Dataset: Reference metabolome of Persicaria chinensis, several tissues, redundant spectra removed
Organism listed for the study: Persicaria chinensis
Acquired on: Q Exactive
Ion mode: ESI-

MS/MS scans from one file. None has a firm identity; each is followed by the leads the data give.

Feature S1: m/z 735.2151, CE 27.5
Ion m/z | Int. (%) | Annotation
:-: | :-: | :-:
132.0219 | 23 | 
134.0376 | 14 | C8H6O2-•
148.0533 | 13 | C9H8O2-•
150.0324 | 6 | 
160.0168 | 80 | 
161.0205 | 6 | 
175.0402 | 100 | C10H7O3-
176.0448 | 5 | 
178.0510 | 8 | 
193.0509 | 13 | C10H9O4-
312.1243 | 23 | 
313.1278 | 19 | 
559.1666 | 6 | C24H31O15-
675.1913 | 5 | 
Tentatively COc1cc(C=CC(=O)OCC2OC(OC3(CO)OC(CO)C(OC(C)=O)C3OC(=O)C=Cc3ccc(O)c(OC)c3)C(O)C(O)C2O)ccc1O or a related isomer (C34H40O18, [M-H]-). Class: Cinnamic acids and derivatives.

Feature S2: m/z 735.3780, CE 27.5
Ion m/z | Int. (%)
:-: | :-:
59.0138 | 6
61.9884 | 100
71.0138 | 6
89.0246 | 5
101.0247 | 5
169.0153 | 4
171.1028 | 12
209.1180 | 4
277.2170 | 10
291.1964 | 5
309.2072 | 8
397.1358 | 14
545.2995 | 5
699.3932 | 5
Fragments with one fitting formula: 171.1028 C9H15O3-, 89.0246 C3H5O3-, 71.0138 C3H3O2-, 59.0138 C2H3O2-.

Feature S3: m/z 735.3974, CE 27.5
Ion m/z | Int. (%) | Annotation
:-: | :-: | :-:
59.0138 | 18 | C2H3O2-
61.9883 | 14 | 
71.0139 | 22 | C3H3O2-
101.0245 | 12 | C4H5O3-
207.1025 | 14 | C12H15O3-
291.1976 | 26 | C18H27O3-
329.2138 | 26 | 
481.2962 | 23 | C30H41O5-
499.3067 | 60 | C30H43O6-
500.3107 | 13 | 
517.3173 | 29 | C30H45O7-
609.3254 | 11 | 
717.3806 | 13 | 
735.3975 | 100 | C39H59O13- precursor
Best ion formula, uncertain: C39H59O13-.
